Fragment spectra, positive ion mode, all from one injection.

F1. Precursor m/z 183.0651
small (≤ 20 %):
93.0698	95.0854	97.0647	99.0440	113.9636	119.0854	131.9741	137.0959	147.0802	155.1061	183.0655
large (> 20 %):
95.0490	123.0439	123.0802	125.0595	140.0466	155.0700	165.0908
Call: [M+H]+ of C9H10O4; a weak lead is Syringaldehyde, COc1cc(C=O)cc(OC)c1O or something close to it. Confidence 0.56. RT 205 s.
Structure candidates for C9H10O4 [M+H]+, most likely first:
Syringaldehyde, COc1cc(C=O)cc(OC)c1O, p=35%
methyl 3,9-dioxatricyclo[6.1.0.02,4]non-6-ene-4-carboxylate, COC(=O)C12CC=CC3OC3C1O2, p=3%
4-Hydroxy-2,6-dimethoxybenzaldehyde, COc1cc(O)cc(OC)c1C=O, p=3%
something else, p=59%
Annotated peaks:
93.0698: C7H9+ (C2H2O4 lost)
95.0490: C6H7O+ (C3H4O3 lost)
95.0854: C7H11+ (C2O4 lost)
97.0647: C6H9O+ (C3H2O3 lost)
99.0440: C5H7O2+ (C4H4O2 lost)
123.0439: C7H7O2+ (C2H4O2 lost)
125.0595: C7H9O2+ (C2H2O2 lost)
140.0466: C7H8O3+•
155.0700: C8H11O3+ (CO lost)
183.0655: C9H11O4+ (precursor)

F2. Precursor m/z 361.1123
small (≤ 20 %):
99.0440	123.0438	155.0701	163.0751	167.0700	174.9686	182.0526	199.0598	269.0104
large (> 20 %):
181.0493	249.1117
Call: [M+H]+ of C15H20O10; a weak lead is COc1cc(C(=O)OCC2OC(O)C(O)C(O)C2O)cc(OC)c1O or something close to it. Confidence 0.51. RT 185 s.
Structure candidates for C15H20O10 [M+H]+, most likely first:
COc1cc(C(=O)OCC2OC(O)C(O)C(O)C2O)cc(OC)c1O, p=35%
something else, p=65%
Annotated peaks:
99.0440: C5H7O2+
123.0438: C7H7O2+
155.0701: C8H11O3+
163.0751: C10H11O2+ (C5H10O8 lost)
167.0700: C9H11O3+ (C6H10O7 lost)
181.0493: C9H9O4+ (C6H12O6 lost)
199.0598: C9H11O5+ (C6H10O5 lost)
249.1117: C14H17O4+ (CH4O6 lost)

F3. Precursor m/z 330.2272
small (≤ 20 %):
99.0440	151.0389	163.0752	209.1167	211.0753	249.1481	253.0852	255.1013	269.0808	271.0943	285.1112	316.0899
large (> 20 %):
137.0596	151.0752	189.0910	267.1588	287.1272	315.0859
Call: Ion C17H32NO5+, likely [M+NH4]+ of C17H28O5; structure open. RT 214 s.

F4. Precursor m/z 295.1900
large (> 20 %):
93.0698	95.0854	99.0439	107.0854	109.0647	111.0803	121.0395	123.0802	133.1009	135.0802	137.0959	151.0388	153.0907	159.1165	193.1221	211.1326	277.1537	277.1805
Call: Ion formula probably C17H27O4+. Confidence 0.81. RT 225 s.
Annotated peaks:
93.0698: C7H9+
95.0854: C7H11+
99.0439: C5H7O2+ (C12H20O2 lost)
107.0854: C8H11+ (C9H16O4 lost)
109.0647: C7H9O+ (C10H18O3 lost)
111.0803: C7H11O+ (C10H16O3 lost)
123.0802: C8H11O+ (C9H16O3 lost)
133.1009: C10H13+ (C7H14O4 lost)
135.0802: C9H11O+ (C8H16O3 lost)
137.0959: C9H13O+ (C8H14O3 lost)
151.0388: C8H7O3+ (C9H20O lost)
153.0907: C9H13O2+ (C8H14O2 lost)
159.1165: C12H15+ (C5H12O4 lost)
193.1221: C12H17O2+ (C5H10O2 lost)
211.1326: C12H19O3+ (C5H8O lost)
277.1805: C17H25O3+ (H2O lost)

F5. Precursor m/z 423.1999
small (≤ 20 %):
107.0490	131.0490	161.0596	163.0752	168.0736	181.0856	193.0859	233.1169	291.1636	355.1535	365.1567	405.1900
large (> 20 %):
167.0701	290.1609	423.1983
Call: Neutral losses: H2O to 405.1900. Low-mass fragments fit 167.0701 C9H11O3+. No formula scored well. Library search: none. RT 184 s.

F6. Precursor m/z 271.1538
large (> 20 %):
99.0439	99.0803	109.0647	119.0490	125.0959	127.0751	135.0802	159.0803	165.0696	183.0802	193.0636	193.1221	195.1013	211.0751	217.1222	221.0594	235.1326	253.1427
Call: Ion C14H23O5+, likely [M+H]+ of C14H22O5; structure open. This scan alone may not settle the call. Confidence 0.77. RT 175 s.
Annotated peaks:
99.0439: C5H7O2+ (C9H16O3 lost)
99.0803: C6H11O+ (C8H12O4 lost)
109.0647: C7H9O+ (C7H14O4 lost)
119.0490: C8H7O+ (C6H16O4 lost)
127.0751: C7H11O2+ (C7H12O3 lost)
135.0802: C9H11O+ (C5H12O4 lost)
159.0803: C11H11O+ (C3H12O4 lost)
183.0802: C13H11O+ (CH12O4 lost)
193.1221: C12H17O2+ (C2H6O3 lost)
195.1013: C11H15O3+ (C3H8O2 lost)
217.1222: C14H17O2+ (3 H2O lost)
235.1326: C14H19O3+ (2 H2O lost)
253.1427: C14H21O4+ (H2O lost)

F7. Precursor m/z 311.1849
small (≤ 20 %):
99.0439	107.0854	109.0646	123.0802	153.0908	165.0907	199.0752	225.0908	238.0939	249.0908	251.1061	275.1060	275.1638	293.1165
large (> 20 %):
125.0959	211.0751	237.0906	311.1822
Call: Ion formula probably C17H27O5+. This scan alone may not settle the call. Much of the strong signal is not assigned to this ion. RT 204 s.

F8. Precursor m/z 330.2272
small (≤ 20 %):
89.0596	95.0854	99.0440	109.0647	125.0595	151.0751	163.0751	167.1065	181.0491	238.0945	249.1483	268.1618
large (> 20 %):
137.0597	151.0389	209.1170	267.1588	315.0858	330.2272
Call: Ion C17H32NO5+, likely [M+NH4]+ of C17H28O5; structure open. Confidence 0.75. RT 203 s.
Structure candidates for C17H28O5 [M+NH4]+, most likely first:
Arteether, CCOC1OC2OC3(C)CCC4C(C)CCC(C1C)C24OO3, p=23%
something else, p=77%
Annotated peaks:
95.0854: C7H11+
99.0440: C5H7O2+
109.0647: C7H9O+
125.0595: C7H9O2+
137.0597: C8H9O2+ (C9H23NO3 lost)
151.0389: C8H7O3+ (C9H25NO2 lost)
151.0751: C9H11O2+ (C8H21NO3 lost)
163.0751: C10H11O2+ (C7H21NO3 lost)
167.1065: C10H15O2+ (C7H17NO3 lost)
181.0491: C9H9O4+ (C8H23NO lost)
249.1483: C15H21O3+ (C2H11NO2 lost)
267.1588: C15H23O4+ (C2H9NO lost)
330.2272: C17H32NO5+ (precursor)

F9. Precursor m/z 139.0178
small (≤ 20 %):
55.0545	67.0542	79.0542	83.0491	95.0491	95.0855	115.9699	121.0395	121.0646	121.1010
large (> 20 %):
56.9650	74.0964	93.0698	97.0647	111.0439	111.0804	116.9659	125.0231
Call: Low-mass fragments fit 55.0545 C4H7+. No formula scored well. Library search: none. RT 170 s.

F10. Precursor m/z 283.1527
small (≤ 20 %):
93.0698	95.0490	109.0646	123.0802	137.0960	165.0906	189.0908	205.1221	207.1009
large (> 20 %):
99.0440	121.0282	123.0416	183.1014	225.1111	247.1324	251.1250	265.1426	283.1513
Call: Neutral losses: H2O to 265.1426, 2 H2O to 247.1324, C6H10O4 to 137.0960. Low-mass fragments fit 137.0960 C9H13O+, 123.0802 C8H11O+, 109.0646 C7H9O+, 99.0440 C5H7O2+, 95.0490 C6H7O+, 93.0698 C7H9+. No formula scored well. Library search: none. RT 187 s.

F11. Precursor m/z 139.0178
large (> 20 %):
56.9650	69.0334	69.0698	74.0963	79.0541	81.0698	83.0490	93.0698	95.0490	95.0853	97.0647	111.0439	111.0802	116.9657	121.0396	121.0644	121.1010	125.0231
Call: No formula scored well. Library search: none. RT 223 s.

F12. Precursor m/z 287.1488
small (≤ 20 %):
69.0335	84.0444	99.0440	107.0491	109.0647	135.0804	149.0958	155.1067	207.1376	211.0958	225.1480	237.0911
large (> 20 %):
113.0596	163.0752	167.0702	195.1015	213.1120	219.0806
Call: Ion formula probably C14H23O6+. Confidence 0.64. RT 172 s.
Structure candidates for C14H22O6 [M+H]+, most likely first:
C=C(C)C(=O)OCCOCCOCCOC(=O)C(=C)C, p=12%
something else, p=88%
Annotated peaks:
69.0335: C4H5O+
99.0440: C5H7O2+ (C9H16O4 lost)
107.0491: C7H7O+ (C7H16O5 lost)
109.0647: C7H9O+ (C7H14O5 lost)
113.0596: C6H9O2+ (C8H14O4 lost)
135.0804: C9H11O+ (C5H12O5 lost)
149.0958: C10H13O+ (C4H10O5 lost)
155.1067: C9H15O2+ (C5H8O4 lost)
167.0702: C9H11O3+ (C5H12O3 lost)
195.1015: C11H15O3+ (C3H8O3 lost)
207.1376: C13H19O2+ (CH4O4 lost)
211.0958: C11H15O4+ (C3H8O2 lost)
213.1120: C11H17O4+ (C3H6O2 lost)
225.1480: C13H21O3+ (CH2O3 lost)

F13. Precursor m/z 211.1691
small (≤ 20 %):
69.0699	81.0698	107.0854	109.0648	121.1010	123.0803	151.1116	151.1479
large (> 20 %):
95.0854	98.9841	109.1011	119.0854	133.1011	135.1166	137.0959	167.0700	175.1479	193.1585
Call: Ion C13H23O2+, likely [M+H]+ of C13H22O2; structure open. Confidence 0.83. RT 209 s.
Annotated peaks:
69.0699: C5H9+ (C8H14O2 lost)
81.0698: C6H9+ (C7H14O2 lost)
95.0854: C7H11+ (C6H12O2 lost)
107.0854: C8H11+ (C5H12O2 lost)
109.0648: C7H9O+ (C6H14O lost)
109.1011: C8H13+ (C5H10O2 lost)
121.1010: C9H13+ (C4H10O2 lost)
123.0803: C8H11O+ (C5H12O lost)
133.1011: C10H13+ (C3H10O2 lost)
135.1166: C10H15+ (C3H8O2 lost)
137.0959: C9H13O+ (C4H10O lost)
151.1116: C10H15O+ (C3H8O lost)
151.1479: C11H19+ (C2H4O2 lost)
175.1479: C13H19+ (2 H2O lost)
193.1585: C13H21O+ (H2O lost)

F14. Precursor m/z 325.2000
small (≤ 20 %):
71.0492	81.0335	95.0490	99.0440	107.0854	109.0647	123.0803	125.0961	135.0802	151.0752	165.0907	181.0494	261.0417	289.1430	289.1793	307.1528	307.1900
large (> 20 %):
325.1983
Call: Neutral losses: H2O to 307.1900, 2 H2O to 289.1793. Low-mass fragments fit 151.0752 C9H11O2+, 135.0802 C9H11O+, 123.0803 C8H11O+, 109.0647 C7H9O+, 107.0854 C8H11+, 99.0440 C5H7O2+, 95.0490 C6H7O+, 81.0335 C5H5O+, 71.0492 C4H7O+. No formula scored well. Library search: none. RT 212 s.

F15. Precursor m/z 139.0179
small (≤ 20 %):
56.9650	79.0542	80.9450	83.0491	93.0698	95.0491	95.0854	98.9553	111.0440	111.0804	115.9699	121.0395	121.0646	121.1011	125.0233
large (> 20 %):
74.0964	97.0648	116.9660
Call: No formula scored well. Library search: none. RT 159 s.

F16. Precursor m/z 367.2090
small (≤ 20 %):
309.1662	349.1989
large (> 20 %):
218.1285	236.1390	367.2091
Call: [M+Na]+ of C18H32O6; a weak lead is delta14-9-PhytoF, CCC(O)C=CC(O)C1CC(O)C(CCCCCCCC(=O)O)O1 or something close to it. Confidence 0.57. RT 190 s.
Structure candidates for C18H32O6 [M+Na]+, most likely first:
delta14-9-PhytoF, CCC(O)C=CC(O)C1CC(O)C(CCCCCCCC(=O)O)O1, p=14%
delta10-13-PhytoF, CCC1OC(C(O)C=CC(O)CCCCCCCC(=O)O)CC1O, p=6%
delta14-10-PhytoF, CCC(O)C=CC1OC(C(O)CCCCCCCC(=O)O)CC1O, p=6%
FA 18:2+4O, CCC(O)C1CC(O)C(C=CC(O)CCCCCCCC(=O)O)O1, p=6%
CCC(O)C1CC(O)C(CC=CCC(O)CCCCCC(=O)O)O1, p=5%
something else, p=63%
Annotated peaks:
309.1662: C15H26NaO5+ (C3H6O lost)
349.1989: C18H30NaO5+ (H2O lost)
367.2091: C18H32NaO6+ (precursor)

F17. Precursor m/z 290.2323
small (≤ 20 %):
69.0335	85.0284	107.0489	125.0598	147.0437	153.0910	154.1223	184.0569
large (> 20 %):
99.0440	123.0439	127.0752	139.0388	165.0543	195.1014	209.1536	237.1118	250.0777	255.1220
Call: Ion formula probably C15H32NO4+. RT 168 s.

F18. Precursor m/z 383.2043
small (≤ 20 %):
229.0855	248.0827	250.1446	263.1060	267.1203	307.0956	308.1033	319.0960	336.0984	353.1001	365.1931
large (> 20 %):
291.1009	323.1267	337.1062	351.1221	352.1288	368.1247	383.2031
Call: Ion formula probably C18H32NaO7+. This scan alone may not settle the call. RT 207 s.

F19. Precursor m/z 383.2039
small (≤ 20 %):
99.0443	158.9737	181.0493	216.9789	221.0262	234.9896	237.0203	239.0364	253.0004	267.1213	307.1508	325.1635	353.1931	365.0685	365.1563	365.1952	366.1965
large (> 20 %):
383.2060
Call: Neutral losses: CH2O to 353.1931. Low-mass fragments fit 99.0443 C5H7O2+. No formula scored well. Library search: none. RT 165 s.

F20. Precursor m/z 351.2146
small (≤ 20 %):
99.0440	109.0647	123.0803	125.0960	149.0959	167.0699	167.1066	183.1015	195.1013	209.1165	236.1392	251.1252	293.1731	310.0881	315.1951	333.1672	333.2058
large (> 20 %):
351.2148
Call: Low-mass fragments fit 167.1066 C10H15O2+, 149.0959 C10H13O+, 123.0803 C8H11O+, 109.0647 C7H9O+, 99.0440 C5H7O2+. No formula scored well. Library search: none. RT 211 s.

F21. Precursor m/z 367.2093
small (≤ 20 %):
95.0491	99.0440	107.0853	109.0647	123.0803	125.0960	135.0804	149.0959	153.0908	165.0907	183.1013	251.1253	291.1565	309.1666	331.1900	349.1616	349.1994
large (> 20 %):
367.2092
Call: A weak lead: FA 18:2;O4, C18H32O6, [M+Na]+. Confidence 0.57. RT 211 s.
Annotated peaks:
95.0491: C6H7O+
99.0440: C5H7O2+
107.0853: C8H11+
109.0647: C7H9O+
123.0803: C8H11O+
135.0804: C9H11O+
149.0959: C10H13O+
153.0908: C9H13O2+
165.0907: C10H13O2+
183.1013: C10H15O3+ (C8H17NaO3 lost)
251.1253: C12H20NaO4+ (C6H12O2 lost)
291.1565: C15H24NaO4+ (C3H8O2 lost)
309.1666: C15H26NaO5+ (C3H6O lost)
367.2092: C18H32NaO6+ (precursor)

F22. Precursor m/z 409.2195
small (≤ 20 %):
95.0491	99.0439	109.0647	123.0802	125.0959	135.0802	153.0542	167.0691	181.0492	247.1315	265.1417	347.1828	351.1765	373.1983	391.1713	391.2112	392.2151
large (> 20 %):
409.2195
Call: Ion formula probably C20H34NaO7+. This spectrum alone may not be enough to confirm it. RT 190 s.

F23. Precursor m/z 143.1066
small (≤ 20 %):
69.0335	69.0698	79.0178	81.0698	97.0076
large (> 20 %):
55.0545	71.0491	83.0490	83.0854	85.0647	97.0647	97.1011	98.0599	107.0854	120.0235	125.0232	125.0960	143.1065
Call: Composition C8H15O2+; not identified further. Possibly formed in the source. Confidence 1.00. RT 179 s.
Annotated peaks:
55.0545: C4H7+ (C4H8O2 lost)
69.0335: C4H5O+ (C4H10O lost)
69.0698: C5H9+ (C3H6O2 lost)
71.0491: C4H7O+ (C4H8O lost)
81.0698: C6H9+ (C2H6O2 lost)
83.0490: C5H7O+ (C3H8O lost)
83.0854: C6H11+ (C2H4O2 lost)
85.0647: C5H9O+ (C3H6O lost)
97.0647: C6H9O+ (C2H6O lost)
97.1011: C7H13+ (CH2O2 lost)
107.0854: C8H11+ (2 H2O lost)
143.1065: C8H15O2+ (precursor)

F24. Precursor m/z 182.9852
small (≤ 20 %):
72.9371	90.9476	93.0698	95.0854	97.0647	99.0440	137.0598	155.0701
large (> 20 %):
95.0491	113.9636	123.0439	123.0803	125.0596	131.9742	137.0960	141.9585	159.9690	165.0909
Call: Reads as iron adduct ion (FeC5H7N2O2+). This scan alone may not settle the call. Confidence 0.92. RT 154 s.

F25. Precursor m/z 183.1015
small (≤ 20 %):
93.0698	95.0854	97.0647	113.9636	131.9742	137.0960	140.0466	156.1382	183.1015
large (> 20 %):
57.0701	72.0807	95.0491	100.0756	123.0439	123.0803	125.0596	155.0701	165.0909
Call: Composition C10H15O3+; not identified further. Confidence 0.99. RT 210 s.
Annotated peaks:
57.0701: C4H9+ (C6H6O3 lost)
93.0698: C7H9+ (C3H6O3 lost)
95.0491: C6H7O+ (C4H8O2 lost)
95.0854: C7H11+ (C3H4O3 lost)
97.0647: C6H9O+ (C4H6O2 lost)
123.0439: C7H7O2+ (C3H8O lost)
123.0803: C8H11O+ (C2H4O2 lost)
125.0596: C7H9O2+ (C3H6O lost)
137.0960: C9H13O+ (CH2O2 lost)
140.0466: C7H8O3+•
155.0701: C8H11O3+ (C2H4 lost)
165.0909: C10H13O2+ (H2O lost)
183.1015: C10H15O3+ (precursor)

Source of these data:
Source given for the study: built environment
MS platform: Q Exactive
Material: wood surface swab
Surface location: Table
Extract: 50% ethanol
Method: C18 positive ESI Q Exactive Plus
Setting: teaching building
Title: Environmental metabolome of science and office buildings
